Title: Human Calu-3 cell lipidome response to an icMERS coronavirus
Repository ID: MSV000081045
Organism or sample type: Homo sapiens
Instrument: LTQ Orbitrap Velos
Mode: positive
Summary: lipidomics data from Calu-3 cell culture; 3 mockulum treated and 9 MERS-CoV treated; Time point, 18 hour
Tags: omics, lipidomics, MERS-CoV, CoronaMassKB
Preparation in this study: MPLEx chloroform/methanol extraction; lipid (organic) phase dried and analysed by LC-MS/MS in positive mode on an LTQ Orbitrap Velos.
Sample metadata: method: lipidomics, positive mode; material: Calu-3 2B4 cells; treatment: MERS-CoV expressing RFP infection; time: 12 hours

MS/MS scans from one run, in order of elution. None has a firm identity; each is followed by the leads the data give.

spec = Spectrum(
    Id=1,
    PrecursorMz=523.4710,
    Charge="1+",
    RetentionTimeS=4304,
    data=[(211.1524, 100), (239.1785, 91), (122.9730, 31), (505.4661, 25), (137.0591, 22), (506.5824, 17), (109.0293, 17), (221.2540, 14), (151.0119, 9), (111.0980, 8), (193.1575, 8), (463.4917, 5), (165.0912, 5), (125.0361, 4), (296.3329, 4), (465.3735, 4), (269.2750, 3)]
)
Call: Ion formula C33H63O4+; adduct and structure open. A better scan would help confirm this.

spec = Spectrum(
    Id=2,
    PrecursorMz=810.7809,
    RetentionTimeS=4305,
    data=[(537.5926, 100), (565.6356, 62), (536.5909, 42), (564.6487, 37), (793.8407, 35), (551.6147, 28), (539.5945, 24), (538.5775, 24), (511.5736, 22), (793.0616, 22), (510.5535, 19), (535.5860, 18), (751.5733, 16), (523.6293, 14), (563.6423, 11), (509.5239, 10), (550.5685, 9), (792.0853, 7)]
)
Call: Best ion formula, uncertain: C51H102NO5+. What was isolated is the M+2 isotope of that ion.

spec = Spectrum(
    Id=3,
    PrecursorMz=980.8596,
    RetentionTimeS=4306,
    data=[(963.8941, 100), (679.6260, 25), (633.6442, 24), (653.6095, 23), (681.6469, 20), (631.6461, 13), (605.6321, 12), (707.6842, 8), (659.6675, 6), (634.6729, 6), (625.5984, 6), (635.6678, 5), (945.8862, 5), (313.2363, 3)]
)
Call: Best ion formula, uncertain: C63H114NO6+. A better scan would help confirm this.

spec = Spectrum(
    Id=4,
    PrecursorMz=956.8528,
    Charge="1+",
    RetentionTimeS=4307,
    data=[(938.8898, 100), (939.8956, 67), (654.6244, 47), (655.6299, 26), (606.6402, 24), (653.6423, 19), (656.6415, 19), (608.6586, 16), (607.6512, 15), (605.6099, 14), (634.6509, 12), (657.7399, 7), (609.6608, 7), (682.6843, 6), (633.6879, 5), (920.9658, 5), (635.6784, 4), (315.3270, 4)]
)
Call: Best ion formula, uncertain: C61H112NO6+. What was isolated is the M+2 isotope of that ion.

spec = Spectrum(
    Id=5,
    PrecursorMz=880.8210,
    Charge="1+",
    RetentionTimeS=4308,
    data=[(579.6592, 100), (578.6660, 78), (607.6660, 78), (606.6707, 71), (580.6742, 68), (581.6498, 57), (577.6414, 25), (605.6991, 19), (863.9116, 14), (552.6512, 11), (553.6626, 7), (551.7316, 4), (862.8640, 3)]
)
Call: Best ion formula, uncertain: C55H108NO6+. What was isolated is the M+2 isotope of that ion.

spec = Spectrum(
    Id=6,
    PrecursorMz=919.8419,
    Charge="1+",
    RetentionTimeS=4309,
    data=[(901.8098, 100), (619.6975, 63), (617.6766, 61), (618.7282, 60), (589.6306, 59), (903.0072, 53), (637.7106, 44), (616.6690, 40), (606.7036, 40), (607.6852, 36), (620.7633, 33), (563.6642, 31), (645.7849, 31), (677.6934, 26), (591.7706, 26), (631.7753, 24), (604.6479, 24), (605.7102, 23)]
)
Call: Best ion formula, uncertain: C57H111N2O6+. Another ion of the same compound would help confirm this.

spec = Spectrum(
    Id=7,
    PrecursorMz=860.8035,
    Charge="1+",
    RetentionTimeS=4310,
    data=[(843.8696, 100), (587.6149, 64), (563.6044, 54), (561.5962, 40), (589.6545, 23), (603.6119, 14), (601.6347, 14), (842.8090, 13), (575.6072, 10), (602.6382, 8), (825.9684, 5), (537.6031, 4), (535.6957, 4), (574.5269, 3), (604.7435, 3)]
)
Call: Best ion formula, uncertain: C55H106NO5+.

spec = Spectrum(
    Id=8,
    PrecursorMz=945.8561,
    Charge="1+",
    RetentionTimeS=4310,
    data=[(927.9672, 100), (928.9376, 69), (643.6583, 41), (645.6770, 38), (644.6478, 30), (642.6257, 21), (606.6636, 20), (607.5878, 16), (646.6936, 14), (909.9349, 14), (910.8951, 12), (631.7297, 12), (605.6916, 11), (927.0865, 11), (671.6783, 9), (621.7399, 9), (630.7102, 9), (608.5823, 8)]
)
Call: Best ion formula, uncertain: C59H113N2O6+. Another ion of the same compound would help confirm this.

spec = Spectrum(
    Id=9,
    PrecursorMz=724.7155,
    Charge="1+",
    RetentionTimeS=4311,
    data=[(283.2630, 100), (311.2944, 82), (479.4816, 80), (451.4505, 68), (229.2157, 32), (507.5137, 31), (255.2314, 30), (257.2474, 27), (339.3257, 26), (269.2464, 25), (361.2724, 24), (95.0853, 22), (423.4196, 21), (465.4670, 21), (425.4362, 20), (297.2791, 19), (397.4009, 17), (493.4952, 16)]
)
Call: Best ion formula, uncertain: C46H94NO4+.

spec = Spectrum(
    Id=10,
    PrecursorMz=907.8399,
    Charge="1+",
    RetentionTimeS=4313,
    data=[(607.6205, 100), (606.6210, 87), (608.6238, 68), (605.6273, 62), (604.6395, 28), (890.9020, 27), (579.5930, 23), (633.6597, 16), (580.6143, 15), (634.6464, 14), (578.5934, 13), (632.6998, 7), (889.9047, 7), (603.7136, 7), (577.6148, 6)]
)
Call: Best ion formula, uncertain: C56H111N2O6+. Another ion of the same compound would help confirm this.

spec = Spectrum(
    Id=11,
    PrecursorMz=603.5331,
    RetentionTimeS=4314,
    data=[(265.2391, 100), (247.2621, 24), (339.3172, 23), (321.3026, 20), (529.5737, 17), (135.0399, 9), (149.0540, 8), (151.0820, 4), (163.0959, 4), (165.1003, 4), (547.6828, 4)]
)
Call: Ion formula C39H71O4+; adduct and structure open. A better scan would help confirm this. Some main peaks are unassigned, so the spectrum may be mixed.

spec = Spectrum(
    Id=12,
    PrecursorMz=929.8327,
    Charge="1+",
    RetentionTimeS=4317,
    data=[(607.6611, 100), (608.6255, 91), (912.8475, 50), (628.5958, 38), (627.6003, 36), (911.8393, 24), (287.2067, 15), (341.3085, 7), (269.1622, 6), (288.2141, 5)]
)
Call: Best ion formula, uncertain: C59H110NO6+. What was isolated is the M+1 isotope of that ion.

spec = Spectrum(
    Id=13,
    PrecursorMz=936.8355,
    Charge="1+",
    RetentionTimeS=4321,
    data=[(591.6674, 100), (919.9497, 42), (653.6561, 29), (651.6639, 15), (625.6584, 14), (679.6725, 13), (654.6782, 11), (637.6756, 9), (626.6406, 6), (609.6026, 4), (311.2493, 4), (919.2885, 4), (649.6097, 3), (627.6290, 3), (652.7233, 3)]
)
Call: Best ion formula, uncertain: C61H110NO5+. A better scan would help confirm this.

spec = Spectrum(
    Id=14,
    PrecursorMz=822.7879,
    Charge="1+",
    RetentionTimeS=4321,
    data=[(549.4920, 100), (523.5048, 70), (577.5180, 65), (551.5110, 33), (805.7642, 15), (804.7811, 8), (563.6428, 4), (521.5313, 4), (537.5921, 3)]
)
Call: Precursor loses NH3 to 805.7642. Ion formula C52H104NO5+; adduct and structure open. Some main peaks are unassigned, so the spectrum may be mixed.

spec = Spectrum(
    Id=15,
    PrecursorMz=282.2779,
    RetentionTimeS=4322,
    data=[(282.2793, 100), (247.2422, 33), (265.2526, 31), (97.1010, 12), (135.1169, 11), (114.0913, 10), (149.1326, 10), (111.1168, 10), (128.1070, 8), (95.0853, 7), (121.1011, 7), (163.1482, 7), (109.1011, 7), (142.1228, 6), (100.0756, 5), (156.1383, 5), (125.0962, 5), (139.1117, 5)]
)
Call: Precursor loses NH3 to 265.2526, H2O + NH3 to 247.2422. Tentatively the lipid FA 18:1 amide (C18H35NO, [M+H]+).

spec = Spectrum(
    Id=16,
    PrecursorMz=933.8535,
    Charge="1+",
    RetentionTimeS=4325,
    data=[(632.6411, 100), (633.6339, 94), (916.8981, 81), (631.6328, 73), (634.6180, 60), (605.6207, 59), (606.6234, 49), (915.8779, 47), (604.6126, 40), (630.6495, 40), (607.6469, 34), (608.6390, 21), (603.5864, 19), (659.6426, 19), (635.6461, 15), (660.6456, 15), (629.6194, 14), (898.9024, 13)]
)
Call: Best ion formula, uncertain: C58H113N2O6+. A better scan would help confirm this.

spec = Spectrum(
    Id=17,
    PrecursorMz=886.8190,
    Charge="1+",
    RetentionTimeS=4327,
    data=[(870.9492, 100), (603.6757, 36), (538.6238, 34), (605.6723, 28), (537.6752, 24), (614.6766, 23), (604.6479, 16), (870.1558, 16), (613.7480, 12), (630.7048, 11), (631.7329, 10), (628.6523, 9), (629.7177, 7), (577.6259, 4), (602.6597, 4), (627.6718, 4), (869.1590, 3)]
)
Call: Best ion formula, uncertain: C57H108NO5+. A better scan would help confirm this.

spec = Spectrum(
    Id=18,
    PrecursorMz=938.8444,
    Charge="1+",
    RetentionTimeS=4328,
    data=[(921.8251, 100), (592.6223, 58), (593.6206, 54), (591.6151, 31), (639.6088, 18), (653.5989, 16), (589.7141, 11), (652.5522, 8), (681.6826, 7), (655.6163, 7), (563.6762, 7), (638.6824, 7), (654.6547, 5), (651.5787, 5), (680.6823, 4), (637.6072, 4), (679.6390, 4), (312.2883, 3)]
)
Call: Best ion formula, uncertain: C61H110NO5+. What was isolated is the M+2 isotope of that ion.

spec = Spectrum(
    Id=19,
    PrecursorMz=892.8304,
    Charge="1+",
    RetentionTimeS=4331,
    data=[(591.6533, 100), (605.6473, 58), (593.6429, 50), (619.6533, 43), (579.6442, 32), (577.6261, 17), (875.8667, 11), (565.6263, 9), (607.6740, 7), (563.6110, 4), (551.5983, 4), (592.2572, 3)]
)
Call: Best ion formula, uncertain: C56H110NO6+. A better scan would help confirm this.

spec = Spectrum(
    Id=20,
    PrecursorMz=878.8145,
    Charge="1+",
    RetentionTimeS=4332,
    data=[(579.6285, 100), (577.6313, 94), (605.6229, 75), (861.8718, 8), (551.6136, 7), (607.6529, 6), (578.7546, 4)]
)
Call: Ion formula C55H108NO6+; adduct and structure open.

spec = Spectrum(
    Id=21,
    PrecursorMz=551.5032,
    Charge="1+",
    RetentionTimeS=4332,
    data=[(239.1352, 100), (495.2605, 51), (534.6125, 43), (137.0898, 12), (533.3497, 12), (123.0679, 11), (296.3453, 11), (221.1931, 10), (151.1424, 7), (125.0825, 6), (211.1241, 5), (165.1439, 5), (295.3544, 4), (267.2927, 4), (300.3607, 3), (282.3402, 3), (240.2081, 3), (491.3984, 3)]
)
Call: Ion formula C35H67O4+; adduct and structure open. A better scan would help confirm this.

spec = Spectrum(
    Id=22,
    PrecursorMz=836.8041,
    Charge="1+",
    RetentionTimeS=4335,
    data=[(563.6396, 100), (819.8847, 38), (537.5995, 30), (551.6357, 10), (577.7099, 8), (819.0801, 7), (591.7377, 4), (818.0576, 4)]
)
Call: Ion formula C53H106NO5+; adduct and structure open. A better scan would help confirm this.

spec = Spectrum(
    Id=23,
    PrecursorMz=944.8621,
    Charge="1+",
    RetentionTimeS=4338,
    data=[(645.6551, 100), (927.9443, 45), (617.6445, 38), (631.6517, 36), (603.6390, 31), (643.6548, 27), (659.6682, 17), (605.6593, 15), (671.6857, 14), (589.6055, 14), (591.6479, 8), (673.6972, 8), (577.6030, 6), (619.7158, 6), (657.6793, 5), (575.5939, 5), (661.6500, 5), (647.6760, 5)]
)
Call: Best ion formula, uncertain: C60H114NO6+.

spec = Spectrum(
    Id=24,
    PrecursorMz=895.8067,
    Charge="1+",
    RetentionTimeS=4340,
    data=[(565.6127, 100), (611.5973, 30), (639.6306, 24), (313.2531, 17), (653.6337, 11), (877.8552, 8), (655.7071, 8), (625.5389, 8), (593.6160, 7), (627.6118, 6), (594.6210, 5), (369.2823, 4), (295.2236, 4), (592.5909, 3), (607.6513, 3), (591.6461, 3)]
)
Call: Ion formula C59H107O5+; adduct and structure open. A better scan would help confirm this.

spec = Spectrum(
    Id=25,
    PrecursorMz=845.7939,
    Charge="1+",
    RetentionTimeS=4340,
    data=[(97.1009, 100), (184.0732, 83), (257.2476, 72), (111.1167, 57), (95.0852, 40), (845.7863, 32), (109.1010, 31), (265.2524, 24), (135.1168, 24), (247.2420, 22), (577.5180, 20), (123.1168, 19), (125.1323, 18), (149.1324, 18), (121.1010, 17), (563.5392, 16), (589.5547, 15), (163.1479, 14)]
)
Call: Small ions: 111.1167 C8H15+, 97.1009 C7H13+, 95.0852 C7H11+. No confident formula. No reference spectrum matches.
